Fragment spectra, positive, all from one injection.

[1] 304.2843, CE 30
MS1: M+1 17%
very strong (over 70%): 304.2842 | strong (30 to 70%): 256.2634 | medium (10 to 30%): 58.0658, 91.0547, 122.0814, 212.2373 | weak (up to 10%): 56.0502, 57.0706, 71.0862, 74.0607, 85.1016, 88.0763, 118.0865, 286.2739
[M+H]+ of C17H37NO3; a weak lead is N,N-bis(2-hydroxyethyl)tridecan-1-amine oxide, CCCCCCCCCCCCC[N+]([O-])(CCO)CCO or something close to it. tR 1.3 min.
Assigned peaks: 56.0502 C3H6N+; 57.0706 C4H9+; 58.0658 C3H8N+; 71.0862 C5H11+; 74.0607 C3H8NO+; 88.0763 C4H10NO+; 91.0547 C7H7+; 118.0865 C5H12NO2+ (C12H26O lost); 122.0814 C4H12NO3+ (C13H26 lost); 212.2373 C14H30N+ (C3H8O3 lost); 256.2634 C16H34NO+ (CH4O2 lost); 304.2842 C17H38NO3+ (precursor)
Chance of each structure for C17H37NO3 [M+H]+: 48% N,N-bis(2-hydroxyethyl)tridecan-1-amine oxide, CCCCCCCCCCCCC[N+]([O-])(CCO)CCO; 52% none of these

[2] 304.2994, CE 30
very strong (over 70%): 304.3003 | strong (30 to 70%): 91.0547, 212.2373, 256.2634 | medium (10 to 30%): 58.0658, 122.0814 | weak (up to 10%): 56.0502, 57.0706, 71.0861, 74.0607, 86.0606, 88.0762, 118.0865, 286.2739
Tentative composition C21H38N+. Likely class: Benzene and substituted derivatives. The spectrum may be mixed. tR 1.3 min.
Assigned peaks: 56.0502 C3H6N+; 57.0706 C4H9+; 58.0658 C3H8N+; 71.0861 C5H11+; 91.0547 C7H7+; 212.2373 C14H30N+ (C7H8 lost); 304.3003 C21H38N+ (precursor)

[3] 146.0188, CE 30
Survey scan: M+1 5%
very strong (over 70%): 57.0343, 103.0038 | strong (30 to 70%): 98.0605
Likely inorganic or metal-containing ion. This scan alone may not settle the call. tR 1.3 min.

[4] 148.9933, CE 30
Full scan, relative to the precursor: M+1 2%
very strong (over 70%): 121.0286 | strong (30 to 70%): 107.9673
Tentative composition C4H6ClN2S+. This scan alone may not settle the call. tR 1.3 min.

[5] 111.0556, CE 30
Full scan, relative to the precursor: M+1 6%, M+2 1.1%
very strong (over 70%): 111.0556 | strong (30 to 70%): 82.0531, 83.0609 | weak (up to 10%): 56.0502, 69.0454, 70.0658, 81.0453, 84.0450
[M+H]+ of C5H6N2O; best candidate, uncertain: Imidazole-4-acetaldehyde, O=CCc1c[nH]cn1. tR 1.3 min.
Assigned peaks: 83.0609 C4H7N2+ (CO lost); 111.0556 C5H7N2O+ (precursor)
Chance of each structure for C5H6N2O [M+H]+: 59% Imidazole-4-acetaldehyde, O=CCc1c[nH]cn1; 41% none of these

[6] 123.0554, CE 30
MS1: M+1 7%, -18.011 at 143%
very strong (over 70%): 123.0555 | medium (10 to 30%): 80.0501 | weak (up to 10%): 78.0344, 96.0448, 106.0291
[M+H]+ of C6H6N2O; probably Nicotinamide, NC(=O)c1cccnc1 or a near isomer. Likely class: Pyridines and derivatives. tR 1.3 min.
Assigned peaks: 78.0344 C5H4N+ (CH3NO lost); 80.0501 C5H6N+ (HNCO lost); 96.0448 C5H6NO+ (HCN lost); 106.0291 C6H4NO+ (NH3 lost); 123.0555 C6H7N2O+ (precursor)
Chance of each structure for C6H6N2O [M+H]+: 45% Nicotinamide, NC(=O)c1cccnc1; 55% none of these

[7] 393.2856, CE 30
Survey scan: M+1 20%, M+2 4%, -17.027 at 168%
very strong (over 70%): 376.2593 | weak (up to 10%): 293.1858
Tentative composition C21H37N4O3+. tR 1.3 min.

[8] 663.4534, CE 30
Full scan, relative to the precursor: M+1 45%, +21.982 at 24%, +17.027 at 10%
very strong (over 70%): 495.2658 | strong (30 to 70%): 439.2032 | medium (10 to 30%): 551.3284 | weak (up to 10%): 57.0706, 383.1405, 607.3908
[M+H]+ of C42H63O4P; best candidate, uncertain: Tris(2,4-di-tert-butylphenyl)phosphate, CC(C)(C)c1ccc(OP(=O)(Oc2ccc(C(C)(C)C)cc2C(C)(C)C)Oc2ccc(C(C)(C)C)cc2C(C)(C)C)c(C(C)(C)C)c1. tR 1.4 min.

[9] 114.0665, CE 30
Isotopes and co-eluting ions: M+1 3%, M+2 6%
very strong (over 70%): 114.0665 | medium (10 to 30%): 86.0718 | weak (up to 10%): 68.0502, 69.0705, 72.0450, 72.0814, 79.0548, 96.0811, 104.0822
[M+H]+ of C4H7N3O; a weak lead is Creatinine, CN1CC(=O)NC1=N or something close to it. tR 1.4 min.
Assigned peaks: 72.0450 C3H6NO+ (CH2N2 lost); 86.0718 C3H8N3+ (CO lost); 114.0665 C4H8N3O+ (precursor)
Chance of each structure: 27% Creatinine, CN1CC(=O)NC1=N as [M+H]+; 7% Creatine, CN(CC(=O)O)C(=N)N as [M+H-H2O]+; 66% none of these

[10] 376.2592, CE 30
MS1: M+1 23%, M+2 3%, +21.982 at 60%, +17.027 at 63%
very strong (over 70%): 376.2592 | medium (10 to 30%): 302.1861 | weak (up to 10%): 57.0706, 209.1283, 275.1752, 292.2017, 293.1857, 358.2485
Ion formula C21H34N3O3+; adduct and structure open. tR 1.4 min.

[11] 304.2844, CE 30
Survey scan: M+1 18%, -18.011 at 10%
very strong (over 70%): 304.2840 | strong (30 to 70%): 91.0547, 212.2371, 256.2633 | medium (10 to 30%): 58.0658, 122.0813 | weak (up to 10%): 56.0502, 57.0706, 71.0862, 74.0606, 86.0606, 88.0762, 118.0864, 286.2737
Ion formula C17H38NO3+; adduct and structure open. tR 1.4 min.
Assigned peaks: 56.0502 C3H6N+; 57.0706 C4H9+; 58.0658 C3H8N+; 71.0862 C5H11+; 74.0606 C3H8NO+; 88.0762 C4H10NO+; 91.0547 C7H7+; 118.0864 C5H12NO2+ (C12H26O lost); 122.0813 C4H12NO3+ (C13H26 lost); 212.2371 C14H30N+ (C3H8O3 lost); 304.2840 C17H38NO3+ (precursor)

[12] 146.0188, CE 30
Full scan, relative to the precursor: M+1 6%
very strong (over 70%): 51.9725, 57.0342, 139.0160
Likely inorganic or metal-containing ion. This scan alone may not settle the call. tR 1.4 min.

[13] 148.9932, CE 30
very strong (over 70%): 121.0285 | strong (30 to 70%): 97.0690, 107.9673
Tentative composition C4H6ClN2S+. This scan alone may not settle the call. tR 1.4 min.

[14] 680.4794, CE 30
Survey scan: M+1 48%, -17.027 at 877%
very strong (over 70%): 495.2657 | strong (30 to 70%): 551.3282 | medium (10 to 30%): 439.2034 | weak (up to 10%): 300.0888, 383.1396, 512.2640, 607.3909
Tentative composition C42H67NO4P+. tR 1.4 min.

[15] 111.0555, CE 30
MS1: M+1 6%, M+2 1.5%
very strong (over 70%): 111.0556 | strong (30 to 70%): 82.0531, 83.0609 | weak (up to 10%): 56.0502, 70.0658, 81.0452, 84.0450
[M+H]+ of C5H6N2O; best candidate, uncertain: Imidazole-4-acetaldehyde, O=CCc1c[nH]cn1. Likely class: Azoles. tR 1.4 min.
Assigned peaks: 83.0609 C4H7N2+ (CO lost); 111.0556 C5H7N2O+ (precursor)
Chance of each structure for C5H6N2O [M+H]+: 59% Imidazole-4-acetaldehyde, O=CCc1c[nH]cn1; 41% none of these

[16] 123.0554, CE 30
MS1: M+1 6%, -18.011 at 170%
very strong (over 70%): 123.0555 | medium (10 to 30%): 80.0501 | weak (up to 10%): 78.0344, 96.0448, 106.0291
[M+H]+ of C6H6N2O; probably Nicotinamide, NC(=O)c1cccnc1 or a near isomer. Likely class: Pyridines and derivatives. tR 1.4 min.
Assigned peaks: 78.0344 C5H4N+ (CH3NO lost); 80.0501 C5H6N+ (HNCO lost); 96.0448 C5H6NO+ (HCN lost); 106.0291 C6H4NO+ (NH3 lost); 123.0555 C6H7N2O+ (precursor)
Chance of each structure for C6H6N2O [M+H]+: 45% Nicotinamide, NC(=O)c1cccnc1; 55% none of these

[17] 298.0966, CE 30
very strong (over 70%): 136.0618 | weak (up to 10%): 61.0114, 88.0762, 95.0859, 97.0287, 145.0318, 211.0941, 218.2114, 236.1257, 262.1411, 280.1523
[M+H]+ of C11H15N5O3S; best candidate, uncertain: 5'-methylthioadenosine, CSCC1OC(n2cnc3c(N)ncnc32)C(O)C1O. Likely class: 5'-deoxyribonucleosides. The spectrum may be mixed. tR 1.4 min.
Assigned peaks: 136.0618 C5H6N5+ (C6H10O3S lost)
Chance of each structure for C11H15N5O3S [M+H]+: 58% 5'-methylthioadenosine, CSCC1OC(n2cnc3c(N)ncnc32)C(O)C1O; 42% none of these

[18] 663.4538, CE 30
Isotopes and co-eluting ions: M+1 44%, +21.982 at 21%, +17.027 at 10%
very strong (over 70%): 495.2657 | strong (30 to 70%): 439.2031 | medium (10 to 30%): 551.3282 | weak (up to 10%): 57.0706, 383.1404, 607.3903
[M+H]+ of C42H63O4P; best candidate, uncertain: Tris(2,4-di-tert-butylphenyl)phosphate, CC(C)(C)c1ccc(OP(=O)(Oc2ccc(C(C)(C)C)cc2C(C)(C)C)Oc2ccc(C(C)(C)C)cc2C(C)(C)C)c(C(C)(C)C)c1. tR 1.4 min.

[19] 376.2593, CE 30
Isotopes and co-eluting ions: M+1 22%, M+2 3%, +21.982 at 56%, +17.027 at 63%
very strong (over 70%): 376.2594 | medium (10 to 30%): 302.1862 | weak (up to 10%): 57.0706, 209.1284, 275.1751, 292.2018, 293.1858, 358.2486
Ion formula C21H34N3O3+; adduct and structure open. tR 1.4 min.

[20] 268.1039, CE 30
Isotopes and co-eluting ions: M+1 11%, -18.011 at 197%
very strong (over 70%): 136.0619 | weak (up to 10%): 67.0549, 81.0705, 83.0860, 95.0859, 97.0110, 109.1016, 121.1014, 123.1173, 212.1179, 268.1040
Likely Adenosine, Nc1ncnc2c1ncn2C1OC(CO)C(O)C1O (C10H13N5O4, [M+H]+). tR 1.4 min.
Assigned peaks: 136.0619 C5H6N5+ protonated adenine; 268.1040 C10H14N5O4+ (precursor)
Chance of each structure for C10H13N5O4 [M+H]+: 78% Adenosine, Nc1ncnc2c1ncn2C1OC(CO)C(O)C1O; 22% none of these

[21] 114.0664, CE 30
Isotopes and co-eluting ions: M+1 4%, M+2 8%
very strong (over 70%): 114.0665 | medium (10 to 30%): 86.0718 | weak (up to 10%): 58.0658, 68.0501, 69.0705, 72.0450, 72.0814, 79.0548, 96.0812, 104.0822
[M+H]+ of C4H7N3O; a weak lead is Creatinine, CN1CC(=O)NC1=N or something close to it. Likely class: Carboxylic acids and derivatives. tR 1.4 min.
Assigned peaks: 72.0450 C3H6NO+ (CH2N2 lost); 86.0718 C3H8N3+ (CO lost); 114.0665 C4H8N3O+ (precursor)
Chance of each structure: 27% Creatinine, CN1CC(=O)NC1=N as [M+H]+; 7% Creatine, CN(CC(=O)O)C(=N)N as [M+H-H2O]+; 66% none of these

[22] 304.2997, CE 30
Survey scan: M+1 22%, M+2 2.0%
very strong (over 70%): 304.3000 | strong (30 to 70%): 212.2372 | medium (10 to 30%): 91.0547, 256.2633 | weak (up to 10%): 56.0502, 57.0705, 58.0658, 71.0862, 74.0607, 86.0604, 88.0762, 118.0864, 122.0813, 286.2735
[M]+ of C21H38N; probably Benzododecinium, CCCCCCCCCCCC[N+](C)(C)Cc1ccccc1 or a near isomer. Likely class: Benzene and substituted derivatives. tR 1.5 min.
Assigned peaks: 56.0502 C3H6N+; 57.0705 C4H9+; 58.0658 C3H8N+; 71.0862 C5H11+; 91.0547 C7H7+; 212.2372 C14H30N+ (C7H8 lost); 304.3000 C21H38N+ (precursor)
Chance of each structure for C21H38N [M]+: 44% Benzododecinium, CCCCCCCCCCCC[N+](C)(C)Cc1ccccc1; 56% none of these

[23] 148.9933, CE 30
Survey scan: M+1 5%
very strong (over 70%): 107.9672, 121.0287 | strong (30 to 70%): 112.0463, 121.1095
Tentative composition C4H6ClN2S+. This scan alone may not settle the call. tR 1.5 min.

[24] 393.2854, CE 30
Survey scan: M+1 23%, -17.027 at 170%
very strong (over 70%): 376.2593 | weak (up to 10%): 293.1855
Tentative composition C21H37N4O3+. tR 1.5 min.

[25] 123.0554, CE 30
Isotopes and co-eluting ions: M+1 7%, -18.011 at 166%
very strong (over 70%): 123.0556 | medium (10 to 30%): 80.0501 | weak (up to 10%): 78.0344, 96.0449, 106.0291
[M+H]+ of C6H6N2O; probably Nicotinamide, NC(=O)c1cccnc1 or a near isomer. Likely class: Pyridines and derivatives. tR 1.5 min.
Assigned peaks: 78.0344 C5H4N+ (CH3NO lost); 80.0501 C5H6N+ (HNCO lost); 96.0449 C5H6NO+ (HCN lost); 106.0291 C6H4NO+ (NH3 lost); 123.0556 C6H7N2O+ (precursor)
Chance of each structure for C6H6N2O [M+H]+: 45% Nicotinamide, NC(=O)c1cccnc1; 55% none of these

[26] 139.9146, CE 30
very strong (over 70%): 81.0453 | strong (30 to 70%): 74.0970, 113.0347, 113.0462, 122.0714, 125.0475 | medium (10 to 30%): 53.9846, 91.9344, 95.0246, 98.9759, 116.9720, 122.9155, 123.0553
No annotation. tR 1.5 min.

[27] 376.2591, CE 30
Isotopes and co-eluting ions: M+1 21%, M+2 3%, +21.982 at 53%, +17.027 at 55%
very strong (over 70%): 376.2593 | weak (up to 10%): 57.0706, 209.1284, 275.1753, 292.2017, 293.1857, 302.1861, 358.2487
Ion formula C21H34N3O3+; adduct and structure open. tR 1.5 min.

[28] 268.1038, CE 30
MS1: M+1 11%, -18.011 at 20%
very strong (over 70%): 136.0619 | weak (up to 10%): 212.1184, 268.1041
Ion formula C10H14N5O4+; adduct and structure open. This scan alone may not settle the call. tR 1.5 min.
Assigned peaks: 136.0619 C5H6N5+ (C5H8O4 lost); 268.1041 C10H14N5O4+ (precursor)
Chance of each structure for C10H13N5O4 [M+H]+: 10% 2-(hydroxymethyl)-5-(2-imino-1H-purin-9-yl)oxolane-3,4-diol, N=c1nc2c(c[nH]1)ncn2C1OC(CO)C(O)C1O; 7% Adenosine, Nc1ncnc2c1ncn2C1OC(CO)C(O)C1O; 3% Nc1nncc2c1ncn2C1OC(CO)C(O)C1O; 80% none of these

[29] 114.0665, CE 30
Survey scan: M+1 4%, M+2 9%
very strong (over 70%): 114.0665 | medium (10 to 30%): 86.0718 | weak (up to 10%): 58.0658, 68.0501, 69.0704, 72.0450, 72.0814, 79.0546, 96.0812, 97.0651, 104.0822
[M+H]+ of C4H7N3O; a weak lead is Creatinine, CN1CC(=O)NC1=N or something close to it. Likely class: Carboxylic acids and derivatives. tR 1.5 min.
Assigned peaks: 72.0450 C3H6NO+ (CH2N2 lost); 86.0718 C3H8N3+ (CO lost); 114.0665 C4H8N3O+ (precursor)
Chance of each structure: 27% Creatinine, CN1CC(=O)NC1=N as [M+H]+; 7% Creatine, CN(CC(=O)O)C(=N)N as [M+H-H2O]+; 66% none of these

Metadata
Organism: Mus musculus
Instrument: Thermo Q Exactive HF-X Orbitrap
Genotype: hepatic Pptc7 knockout
Extract: acetonitrile/methanol/water 4/4/2
Method: HILIC positive mode
Material: Liver
Treatment: fasting 18 h
Study: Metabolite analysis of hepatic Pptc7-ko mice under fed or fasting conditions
